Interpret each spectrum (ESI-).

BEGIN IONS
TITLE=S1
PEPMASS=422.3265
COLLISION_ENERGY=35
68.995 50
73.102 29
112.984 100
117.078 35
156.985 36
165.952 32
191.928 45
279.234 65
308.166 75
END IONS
Best ion formula, uncertain: C25H44NO4-. Some main peaks are unassigned, so the spectrum may be mixed. RT = 0.8 min

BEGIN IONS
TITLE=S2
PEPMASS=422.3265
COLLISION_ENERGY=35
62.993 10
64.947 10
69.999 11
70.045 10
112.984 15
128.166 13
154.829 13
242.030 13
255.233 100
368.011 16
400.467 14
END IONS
Best ion formula, uncertain: C25H44NO4-. Some main peaks are unassigned, so the spectrum may be mixed. RT = 1.0 min

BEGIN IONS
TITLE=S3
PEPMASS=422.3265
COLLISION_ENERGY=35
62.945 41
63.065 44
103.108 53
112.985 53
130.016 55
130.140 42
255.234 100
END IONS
Best ion formula, uncertain: C25H44NO4-. Some main peaks are unassigned, so the spectrum may be mixed. RT = 1.2 min

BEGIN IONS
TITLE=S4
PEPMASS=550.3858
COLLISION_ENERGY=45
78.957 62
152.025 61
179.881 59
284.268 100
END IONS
Best ion formula, uncertain: C28H57NO7P-. Some main peaks are unassigned, so the spectrum may be mixed. RT = 1.6 min

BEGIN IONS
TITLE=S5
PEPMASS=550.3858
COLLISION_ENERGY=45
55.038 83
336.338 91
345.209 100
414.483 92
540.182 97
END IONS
Best ion formula, uncertain: C28H57NO7P-. Another ion of the same compound would help confirm this. Some main peaks are unassigned, so the spectrum may be mixed. RT = 2.0 min

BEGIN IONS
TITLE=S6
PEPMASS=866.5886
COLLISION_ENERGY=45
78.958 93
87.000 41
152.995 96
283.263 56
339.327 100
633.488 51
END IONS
Likely the lipid PS 42:4 (C48H86NO10P, [M-H]-). Estimated probability 0.89. RT = 12.3 min.
Peak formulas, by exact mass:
- 339.327 C22H43O2-
- 283.263 C18H35O2-
- 152.995 C3H6O5P-

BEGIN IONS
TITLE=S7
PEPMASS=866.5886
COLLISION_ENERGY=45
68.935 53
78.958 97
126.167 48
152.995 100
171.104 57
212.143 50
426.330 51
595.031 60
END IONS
Best ion formula, uncertain: C48H85NO10P-. A better scan would help confirm this. RT = 12.5 min

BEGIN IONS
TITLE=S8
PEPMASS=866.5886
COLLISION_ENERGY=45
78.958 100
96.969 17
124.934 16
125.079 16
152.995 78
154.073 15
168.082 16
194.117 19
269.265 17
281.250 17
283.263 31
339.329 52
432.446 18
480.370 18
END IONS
Best ion formula, uncertain: C48H85NO10P-. Another ion of the same compound would help confirm this. RT = 13.4 min

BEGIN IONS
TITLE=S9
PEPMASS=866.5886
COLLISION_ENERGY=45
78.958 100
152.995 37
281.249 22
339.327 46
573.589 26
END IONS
Best ion formula, uncertain: C48H85NO10P-. A better scan would help confirm this. RT = 13.8 min

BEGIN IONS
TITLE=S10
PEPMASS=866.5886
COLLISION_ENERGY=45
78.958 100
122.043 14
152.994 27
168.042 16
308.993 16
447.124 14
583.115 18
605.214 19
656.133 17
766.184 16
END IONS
Best ion formula, uncertain: C48H85NO10P-. Another ion of the same compound would help confirm this. RT = 14.1 min

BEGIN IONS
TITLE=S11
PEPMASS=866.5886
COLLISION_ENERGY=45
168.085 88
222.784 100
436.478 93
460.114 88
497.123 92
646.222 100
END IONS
Best ion formula, uncertain: C48H85NO10P-. Another ion of the same compound would help confirm this. Some main peaks are unassigned, so the spectrum may be mixed. RT = 14.7 min

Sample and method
Organism: Homo sapiens
Acquired on: Thermo LTQ XL
Preparation in this study: Tissue homogenized in 80% methanol, then dichloromethane/methanol (3:1) for lipids; dried extract. UPLC on C18 (50 x 2.1 mm, 1.7 um) with HRMS on Thermo LTQ XL, positive and negative modes.
Material: lung tissue
Sample: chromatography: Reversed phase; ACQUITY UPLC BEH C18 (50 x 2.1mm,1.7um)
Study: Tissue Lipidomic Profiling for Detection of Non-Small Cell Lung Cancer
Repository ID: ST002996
